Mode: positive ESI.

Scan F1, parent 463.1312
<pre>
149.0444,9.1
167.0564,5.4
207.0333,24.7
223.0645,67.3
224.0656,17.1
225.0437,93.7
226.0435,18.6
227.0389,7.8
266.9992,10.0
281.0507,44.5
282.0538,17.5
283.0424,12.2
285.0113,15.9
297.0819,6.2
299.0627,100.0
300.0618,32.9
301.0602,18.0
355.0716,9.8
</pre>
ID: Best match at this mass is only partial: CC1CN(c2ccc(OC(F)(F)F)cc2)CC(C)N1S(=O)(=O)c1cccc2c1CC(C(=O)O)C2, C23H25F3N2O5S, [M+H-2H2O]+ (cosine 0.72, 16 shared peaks). Retention 409 s.

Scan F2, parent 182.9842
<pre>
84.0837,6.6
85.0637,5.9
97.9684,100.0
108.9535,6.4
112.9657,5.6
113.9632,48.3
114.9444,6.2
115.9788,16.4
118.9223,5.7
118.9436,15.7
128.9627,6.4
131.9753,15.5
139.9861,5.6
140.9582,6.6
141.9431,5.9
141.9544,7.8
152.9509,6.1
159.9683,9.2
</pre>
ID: Likely inorganic or metal-containing ion. Retention 107 s.

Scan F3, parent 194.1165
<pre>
90.9024,8.9
98.0574,6.5
107.0489,100.0 "C7H7O+ (C4H9NO lost)"
109.0919,7.5
115.9519,4.4
118.0016,9.0
121.0537,4.4
125.0722,11.2
133.9221,4.6
134.9558,6.1
135.0428,71.4
156.9772,6.8
167.9614,6.1
170.9684,10.5
172.9782,6.4
189.0177,4.7
191.0594,6.8
192.1091,4.7
</pre>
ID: The ion is C11H16NO2+. A better scan would help confirm this. Retention 177 s.

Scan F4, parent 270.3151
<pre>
80.9449,4.8
81.0664,4.7
84.9578,9.9
85.1008,8.8 "C6H13+"
102.1283,5.6 "C6H16N+"
139.9952,5.2
151.0312,5.5
151.0717,4.1
151.1485,4.7
157.0073,4.2
166.9937,5.9
176.1216,4.8
186.2227,100.0 "C12H28N+ (C6H12 lost)"
187.2305,5.3
213.1313,4.1
241.0896,4.7
270.3149,94.9 "C18H40N+ (precursor)"
</pre>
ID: Best ion formula, uncertain: C18H40N+. Retention 312 s.

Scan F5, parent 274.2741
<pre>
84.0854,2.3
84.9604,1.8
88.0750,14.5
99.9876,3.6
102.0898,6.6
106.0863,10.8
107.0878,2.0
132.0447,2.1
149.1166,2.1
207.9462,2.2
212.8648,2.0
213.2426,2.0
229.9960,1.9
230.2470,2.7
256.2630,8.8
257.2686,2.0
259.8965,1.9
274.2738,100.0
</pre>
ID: [M+H]+ of C16H35NO2; a weak lead is Lauryldiethanolamine, CCCCCCCCCCCCN(CCO)CCO or something close to it. Retention 262 s.

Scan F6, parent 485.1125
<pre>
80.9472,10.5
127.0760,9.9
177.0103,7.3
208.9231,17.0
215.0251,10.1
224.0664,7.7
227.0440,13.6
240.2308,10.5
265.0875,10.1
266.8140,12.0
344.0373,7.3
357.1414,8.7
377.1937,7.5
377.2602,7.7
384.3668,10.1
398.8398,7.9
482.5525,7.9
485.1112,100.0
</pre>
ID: Best ion formula, uncertain: C23H21F3N2NaO3S+. Another ion of the same compound would help confirm this. Retention 408 s.

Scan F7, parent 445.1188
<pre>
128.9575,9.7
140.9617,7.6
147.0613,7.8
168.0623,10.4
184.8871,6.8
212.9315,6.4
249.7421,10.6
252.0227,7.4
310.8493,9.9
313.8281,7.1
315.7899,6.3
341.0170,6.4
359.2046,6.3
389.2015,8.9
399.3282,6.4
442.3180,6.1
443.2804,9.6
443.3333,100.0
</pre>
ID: Best ion formula, uncertain: C23H20F3N2O2S+. Another ion of the same compound would help confirm this. Some main peaks are unassigned, so the spectrum may be mixed. Retention 410 s.

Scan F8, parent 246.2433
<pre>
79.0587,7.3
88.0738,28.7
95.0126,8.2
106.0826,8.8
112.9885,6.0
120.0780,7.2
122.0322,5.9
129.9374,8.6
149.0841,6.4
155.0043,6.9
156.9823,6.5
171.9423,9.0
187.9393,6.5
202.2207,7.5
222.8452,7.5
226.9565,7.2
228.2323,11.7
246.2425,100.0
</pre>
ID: Best ion formula, uncertain: C14H32NO2+. Retention 218 s.

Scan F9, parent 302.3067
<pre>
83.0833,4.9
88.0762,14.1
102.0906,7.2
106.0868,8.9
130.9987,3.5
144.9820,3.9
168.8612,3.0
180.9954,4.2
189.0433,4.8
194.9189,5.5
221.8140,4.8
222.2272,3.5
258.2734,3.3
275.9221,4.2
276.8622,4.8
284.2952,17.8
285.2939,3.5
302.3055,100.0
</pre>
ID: Best ion formula, uncertain: C18H40NO2+. Retention 305 s.

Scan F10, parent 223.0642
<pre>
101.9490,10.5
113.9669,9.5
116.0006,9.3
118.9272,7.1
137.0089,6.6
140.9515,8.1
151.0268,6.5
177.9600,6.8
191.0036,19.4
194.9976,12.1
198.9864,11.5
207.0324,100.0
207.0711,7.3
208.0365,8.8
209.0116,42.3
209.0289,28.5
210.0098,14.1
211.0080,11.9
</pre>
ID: Best ion formula, uncertain: C9H19S3+. A better scan would help confirm this. Some main peaks are unassigned, so the spectrum may be mixed. Retention 271 s.

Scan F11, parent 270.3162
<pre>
84.0831,7.6
85.1021,6.9 "C6H13+"
86.1029,7.4
88.9518,8.1
109.9302,7.6
116.0094,10.5
131.9752,14.3
136.0645,5.9
139.0045,7.2
159.0170,6.2
162.0118,7.1
183.9732,6.5
186.2208,100.0 "C12H28N+ (C6H12 lost)"
204.1101,6.2
209.0462,9.3
220.0274,10.7
254.1157,7.1
268.0844,7.4
</pre>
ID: Best ion formula, uncertain: C18H40N+. Retention 309 s.

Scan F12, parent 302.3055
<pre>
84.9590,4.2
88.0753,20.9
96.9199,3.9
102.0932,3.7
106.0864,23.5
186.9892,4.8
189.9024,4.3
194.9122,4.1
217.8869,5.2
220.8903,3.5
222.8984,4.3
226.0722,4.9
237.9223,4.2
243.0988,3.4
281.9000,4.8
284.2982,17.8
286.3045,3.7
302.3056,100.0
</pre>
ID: The ion is C18H40NO2+. Retention 307 s.

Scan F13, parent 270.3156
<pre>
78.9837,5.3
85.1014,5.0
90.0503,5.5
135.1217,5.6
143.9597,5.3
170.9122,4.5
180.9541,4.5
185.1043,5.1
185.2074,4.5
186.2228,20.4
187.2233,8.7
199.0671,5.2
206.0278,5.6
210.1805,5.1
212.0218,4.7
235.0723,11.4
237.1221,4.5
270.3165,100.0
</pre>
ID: Best ion formula, uncertain: C18H40N+. Retention 373 s.

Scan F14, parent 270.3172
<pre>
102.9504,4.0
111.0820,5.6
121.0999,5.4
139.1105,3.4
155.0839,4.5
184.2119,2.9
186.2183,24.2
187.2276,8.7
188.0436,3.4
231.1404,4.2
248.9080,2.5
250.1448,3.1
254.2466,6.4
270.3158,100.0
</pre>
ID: The ion is C18H40N+. A better scan would help confirm this. Retention 405 s.

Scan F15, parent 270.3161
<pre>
85.1006,3.8 "C6H13+"
102.1295,15.7
184.2012,6.1
186.2213,88.5 "C12H28N+ (C6H12 lost)"
187.2266,8.1
224.9100,5.1
270.3155,100.0 "C18H40N+ (precursor)"
</pre>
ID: The ion is C18H40N+. A better scan would help confirm this. Retention 313 s.

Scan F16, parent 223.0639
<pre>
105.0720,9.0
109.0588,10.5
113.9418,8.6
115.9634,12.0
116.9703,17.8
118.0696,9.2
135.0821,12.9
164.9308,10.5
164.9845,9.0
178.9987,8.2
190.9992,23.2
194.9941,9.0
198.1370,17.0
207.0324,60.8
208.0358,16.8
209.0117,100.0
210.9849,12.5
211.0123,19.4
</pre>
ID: Likely siloxane background ion. A better scan would help confirm this. Retention 393 s.

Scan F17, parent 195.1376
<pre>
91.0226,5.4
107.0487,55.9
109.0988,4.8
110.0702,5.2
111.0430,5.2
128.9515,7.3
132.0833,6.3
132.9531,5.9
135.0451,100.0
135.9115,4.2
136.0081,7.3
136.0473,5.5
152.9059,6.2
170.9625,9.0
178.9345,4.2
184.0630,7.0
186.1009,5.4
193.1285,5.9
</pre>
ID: Best ion formula, uncertain: C12H19O2+. A better scan would help confirm this. Some main peaks are unassigned, so the spectrum may be mixed. Retention 281 s.

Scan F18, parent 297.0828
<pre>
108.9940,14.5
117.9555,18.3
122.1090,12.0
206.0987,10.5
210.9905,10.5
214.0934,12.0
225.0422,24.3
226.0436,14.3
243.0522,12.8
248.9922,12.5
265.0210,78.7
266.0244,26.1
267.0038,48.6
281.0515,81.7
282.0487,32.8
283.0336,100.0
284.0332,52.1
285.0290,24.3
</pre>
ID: Likely siloxane background ion. Retention 393 s.

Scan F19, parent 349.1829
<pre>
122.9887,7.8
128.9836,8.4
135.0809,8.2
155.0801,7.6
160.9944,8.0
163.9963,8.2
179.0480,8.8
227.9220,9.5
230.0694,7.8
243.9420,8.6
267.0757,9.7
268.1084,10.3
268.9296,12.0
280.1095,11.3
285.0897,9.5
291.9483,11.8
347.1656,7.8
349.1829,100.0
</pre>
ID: Best ion formula, uncertain: C18H23F2N4O+. A better scan would help confirm this. Retention 145 s.

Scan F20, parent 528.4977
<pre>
85.1018,7.5 "C6H13+"
91.0506,5.3
121.0970,5.6
222.9880,5.8
225.9067,5.1
236.9336,6.3
247.0537,6.3
265.1420,6.3
283.2643,100.0 "C18H35O2+"
284.2675,8.2
300.0526,5.5
307.1965,6.2
321.2159,5.3
365.1752,5.1
378.3019,6.9
427.1854,5.2
524.2814,7.0
528.5020,8.0 "C32H66NO4+ (precursor)"
</pre>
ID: Best ion formula, uncertain: C32H66NO4+. Retention 407 s.
Possible structures for C32H62O4 [M+NH4]+ (probability): 5-tetradecanoyloxyoctadecanoic acid, CCCCCCCCCCCCCC(=O)OC(CCCCCCCCCCCCC)CCCC(=O)O: 0.10; 4-tetradecanoyloxybutyl tetradecanoate, CCCCCCCCCCCCCC(=O)OCCCCOC(=O)CCCCCCCCCCCCC: 0.07; (2-methyl-3-tetradecanoyloxypropyl) tetradecanoate, CCCCCCCCCCCCCC(=O)OCC(C)COC(=O)CCCCCCCCCCCCC: 0.05; 3-tetradecanoyloxybutyl tetradecanoate, CCCCCCCCCCCCCC(=O)OCCC(C)OC(=O)CCCCCCCCCCCCC: 0.04; diundecan-6-yl decanedioate, CCCCCC(CCCCC)OC(=O)CCCCCCCCC(=O)OC(CCCCC)CCCCC: 0.04; none of these: 0.70

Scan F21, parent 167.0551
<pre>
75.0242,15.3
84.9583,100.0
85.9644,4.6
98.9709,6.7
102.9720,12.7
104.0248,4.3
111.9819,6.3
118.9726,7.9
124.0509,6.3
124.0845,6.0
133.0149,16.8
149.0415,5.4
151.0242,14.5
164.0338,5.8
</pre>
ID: Best ion formula, uncertain: C5H11O6+. A better scan would help confirm this. Some main peaks are unassigned, so the spectrum may be mixed. Retention 174 s.

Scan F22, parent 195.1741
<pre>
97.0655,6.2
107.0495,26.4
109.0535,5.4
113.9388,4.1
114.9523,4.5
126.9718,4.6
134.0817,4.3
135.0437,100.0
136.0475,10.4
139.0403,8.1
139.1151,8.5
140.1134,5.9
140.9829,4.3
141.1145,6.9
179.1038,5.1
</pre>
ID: The ion is C13H23O+. A better scan would help confirm this. Some main peaks are unassigned, so the spectrum may be mixed. Retention 372 s.

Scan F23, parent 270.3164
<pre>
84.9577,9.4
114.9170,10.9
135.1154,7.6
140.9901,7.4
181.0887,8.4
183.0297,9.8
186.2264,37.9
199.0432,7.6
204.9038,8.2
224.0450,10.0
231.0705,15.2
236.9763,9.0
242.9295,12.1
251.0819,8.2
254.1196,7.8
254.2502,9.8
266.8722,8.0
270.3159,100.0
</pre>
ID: Best ion formula, uncertain: C18H40N+. A better scan would help confirm this. Retention 366 s.

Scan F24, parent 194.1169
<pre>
103.0048,5.4
107.0476,41.3
108.0539,10.4
109.0528,5.0
111.0165,4.1
115.0050,4.4
135.0442,100.0 "C8H7O2+ (C3H9N lost)"
137.1087,4.3
143.0221,6.1
151.9126,6.0
</pre>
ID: The ion is C11H16NO2+. A better scan would help confirm this. Retention 338 s.
Possible structures (probability): (4-carboxyphenyl)methyl-trimethylazanium, C[N+](C)(C)Cc1ccc(C(=O)O)cc1 as [M]+: 0.13; 2-phenyl-2-(trimethylazaniumyl)acetate, C[N+](C)(C)C(C(=O)[O-])c1ccccc1 as [M+H]+: 0.03; C[N+](C)(C)CC(=O)c1ccc(O)cc1 as [M]+ (in silico): 0.03; none of these: 0.81

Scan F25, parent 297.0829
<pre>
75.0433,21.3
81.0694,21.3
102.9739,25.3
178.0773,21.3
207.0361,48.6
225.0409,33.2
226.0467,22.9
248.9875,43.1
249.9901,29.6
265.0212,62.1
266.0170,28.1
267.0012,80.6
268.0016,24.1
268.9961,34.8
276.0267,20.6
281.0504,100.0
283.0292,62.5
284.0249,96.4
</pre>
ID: Likely siloxane background ion. A better scan would help confirm this. Retention 358 s.

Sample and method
Acquired on: maXis
Run type: blank
Method: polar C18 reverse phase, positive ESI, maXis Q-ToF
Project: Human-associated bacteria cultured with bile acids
